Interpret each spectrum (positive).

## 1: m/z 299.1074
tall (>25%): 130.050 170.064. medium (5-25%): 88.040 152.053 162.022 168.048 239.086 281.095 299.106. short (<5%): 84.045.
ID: Small ions: 88.040 C3H6NO2+. Eluted at 1093 s.

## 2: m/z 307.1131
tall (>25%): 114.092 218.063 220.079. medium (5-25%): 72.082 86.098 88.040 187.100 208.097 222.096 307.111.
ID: Small ions: 88.040 C3H6NO2+, 86.098 C5H12N+, 72.082 C4H10N+. Eluted at 1099 s.

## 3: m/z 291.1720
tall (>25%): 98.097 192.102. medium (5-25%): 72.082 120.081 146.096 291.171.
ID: Small ions: 98.097 C6H12N+, 72.082 C4H10N+. Eluted at 1106 s.

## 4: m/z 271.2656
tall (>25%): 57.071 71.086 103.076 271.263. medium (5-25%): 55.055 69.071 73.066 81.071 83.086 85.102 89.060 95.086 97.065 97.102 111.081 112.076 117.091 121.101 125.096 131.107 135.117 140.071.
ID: Small ions: 97.102 C7H13+, 89.060 C4H9O2+, 85.102 C6H13+, 83.086 C6H11+, 71.086 C5H11+, 69.071 C5H9+, 57.071 C4H9+, 55.055 C4H7+. Eluted at 1117 s.

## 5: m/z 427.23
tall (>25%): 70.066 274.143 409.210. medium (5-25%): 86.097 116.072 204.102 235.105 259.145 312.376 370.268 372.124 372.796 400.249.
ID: Small ions: 116.072 C5H10NO2+, 86.097 C5H12N+, 70.066 C4H8N+. Often a marker: 86.097 (leucine or isoleucine immonium), 70.066 (proline immonium); isomers are possible. Eluted at 1120 s.

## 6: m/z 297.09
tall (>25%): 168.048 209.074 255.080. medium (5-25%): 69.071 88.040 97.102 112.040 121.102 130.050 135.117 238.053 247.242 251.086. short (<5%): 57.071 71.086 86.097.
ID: Small ions: 130.050 C5H8NO3+, 121.102 C9H13+, 112.040 C5H6NO2+, 97.102 C7H13+, 88.040 C3H6NO2+, 69.071 C5H9+. Eluted at 1122 s.

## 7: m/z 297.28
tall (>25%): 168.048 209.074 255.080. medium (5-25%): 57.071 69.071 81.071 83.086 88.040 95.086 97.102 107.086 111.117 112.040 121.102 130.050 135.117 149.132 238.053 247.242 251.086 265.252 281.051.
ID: Small ions: 111.117 C8H15+, 97.102 C7H13+, 95.086 C7H11+, 88.040 C3H6NO2+, 83.086 C6H11+, 81.071 C6H9+, 69.071 C5H9+, 57.071 C4H9+. Eluted at 1122 s.

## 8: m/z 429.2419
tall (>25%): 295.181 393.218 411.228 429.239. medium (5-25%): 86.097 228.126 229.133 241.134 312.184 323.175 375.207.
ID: Small ions: 86.097 C5H12N+. Eluted at 1127 s.

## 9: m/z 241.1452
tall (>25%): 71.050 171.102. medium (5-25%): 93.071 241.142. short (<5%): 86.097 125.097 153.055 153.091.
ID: Small ions: 93.071 C7H9+. Eluted at 1138 s.

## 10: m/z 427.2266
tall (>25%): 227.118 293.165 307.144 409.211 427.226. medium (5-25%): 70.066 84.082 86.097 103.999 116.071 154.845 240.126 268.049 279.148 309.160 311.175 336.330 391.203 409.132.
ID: Small ions: 116.071 C5H10NO2+, 86.097 C5H12N+, 84.082 C5H10N+, 70.066 C4H8N+. Often a marker: 86.097 (leucine or isoleucine immonium); isomers are possible. Eluted at 1141 s.

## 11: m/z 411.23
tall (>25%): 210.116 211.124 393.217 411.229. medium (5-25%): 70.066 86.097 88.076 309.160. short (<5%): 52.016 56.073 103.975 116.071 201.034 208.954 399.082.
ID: Small ions: 116.071 C5H10NO2+, 88.076 C4H10NO+, 86.097 C5H12N+, 70.066 C4H8N+. Often a marker: 86.097 (leucine or isoleucine immonium), 70.066 (proline immonium); isomers are possible. Eluted at 1143 s.

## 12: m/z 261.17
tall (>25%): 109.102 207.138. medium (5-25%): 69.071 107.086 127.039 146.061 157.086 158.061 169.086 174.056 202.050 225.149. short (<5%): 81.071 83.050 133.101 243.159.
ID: Small ions: 109.102 C8H13+, 107.086 C8H11+, 69.071 C5H9+. Eluted at 1146 s.

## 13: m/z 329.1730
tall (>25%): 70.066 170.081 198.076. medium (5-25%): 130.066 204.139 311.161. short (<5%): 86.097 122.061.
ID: Small ions: 130.066 C9H8N+, 70.066 C4H8N+. Often a marker: 70.066 (proline immonium); isomers are possible. Eluted at 1150 s.

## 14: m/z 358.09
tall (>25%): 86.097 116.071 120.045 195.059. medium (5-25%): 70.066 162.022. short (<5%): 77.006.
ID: Small ions: 116.071 C5H10NO2+, 86.097 C5H12N+, 70.066 C4H8N+. Often a marker: 86.097 (leucine or isoleucine immonium); isomers are possible. Eluted at 1174 s.

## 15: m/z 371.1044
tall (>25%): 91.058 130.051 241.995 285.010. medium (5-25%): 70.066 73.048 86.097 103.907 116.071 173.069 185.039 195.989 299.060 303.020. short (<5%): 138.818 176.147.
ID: Small ions: 116.071 C5H10NO2+, 86.097 C5H12N+, 70.066 C4H8N+. Often a marker: 86.097 (leucine or isoleucine immonium); isomers are possible. Eluted at 1176 s.

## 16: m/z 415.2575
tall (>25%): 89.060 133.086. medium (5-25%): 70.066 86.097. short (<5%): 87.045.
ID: Small ions: 89.060 C4H9O2+, 86.097 C5H12N+, 70.066 C4H8N+. Often a marker: 89.060 (polyethylene glycol unit); isomers are possible. Eluted at 1178 s.

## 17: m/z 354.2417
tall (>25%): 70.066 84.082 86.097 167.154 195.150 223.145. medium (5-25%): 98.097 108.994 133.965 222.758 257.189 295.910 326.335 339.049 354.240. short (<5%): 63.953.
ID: Small ions: 98.097 C6H12N+, 86.097 C5H12N+, 84.082 C5H10N+, 70.066 C4H8N+. Often a marker: 86.097 (leucine or isoleucine immonium), 84.082 (lysine or pipecolate immonium), 70.066 (proline immonium); isomers are possible. Eluted at 1180 s.

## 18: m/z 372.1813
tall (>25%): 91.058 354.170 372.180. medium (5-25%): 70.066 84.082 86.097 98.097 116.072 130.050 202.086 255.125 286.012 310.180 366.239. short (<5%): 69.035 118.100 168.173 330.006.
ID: Small ions: 116.072 C5H10NO2+, 98.097 C6H12N+, 86.097 C5H12N+, 84.082 C5H10N+, 70.066 C4H8N+. Often a marker: 86.097 (leucine or isoleucine immonium), 84.082 (lysine or pipecolate immonium), 70.066 (proline immonium); isomers are possible. Eluted at 1192 s.

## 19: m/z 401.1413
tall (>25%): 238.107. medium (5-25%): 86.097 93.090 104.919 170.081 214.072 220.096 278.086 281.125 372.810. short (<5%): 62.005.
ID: Small ions: 86.097 C5H12N+. Eluted at 1214 s.

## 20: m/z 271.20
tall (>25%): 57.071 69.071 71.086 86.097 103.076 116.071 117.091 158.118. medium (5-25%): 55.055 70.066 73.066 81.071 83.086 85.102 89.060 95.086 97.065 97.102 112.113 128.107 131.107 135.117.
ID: Small ions: 116.071 C5H10NO2+, 112.113 C7H14N+, 97.102 C7H13+, 95.086 C7H11+, 89.060 C4H9O2+, 86.097 C5H12N+, 85.102 C6H13+, 83.086 C6H11+, 81.071 C6H9+, 71.086 C5H11+, 70.066 C4H8N+, 69.071 C5H9+, 57.071 C4H9+, 55.055 C4H7+. Often a marker: 86.097 (leucine or isoleucine immonium); isomers are possible. Eluted at 1223 s.

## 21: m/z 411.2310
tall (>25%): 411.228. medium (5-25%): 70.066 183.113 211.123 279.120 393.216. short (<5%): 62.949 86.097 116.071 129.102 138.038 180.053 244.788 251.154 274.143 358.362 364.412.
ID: Small ions: 116.071 C5H10NO2+, 86.097 C5H12N+, 70.066 C4H8N+. Often a marker: 70.066 (proline immonium); isomers are possible. Eluted at 1226 s.

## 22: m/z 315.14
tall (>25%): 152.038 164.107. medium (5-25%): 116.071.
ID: Small ions: 116.071 C5H10NO2+. Eluted at 1228 s.

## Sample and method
Source: Streptomyces coelicolor
MS platform: Diones UltiMate 3000
Study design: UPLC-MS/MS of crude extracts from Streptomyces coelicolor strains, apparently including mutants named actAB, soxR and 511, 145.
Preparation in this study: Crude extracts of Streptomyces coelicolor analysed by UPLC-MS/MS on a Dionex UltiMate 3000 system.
Study: Streptomyces data August 2019
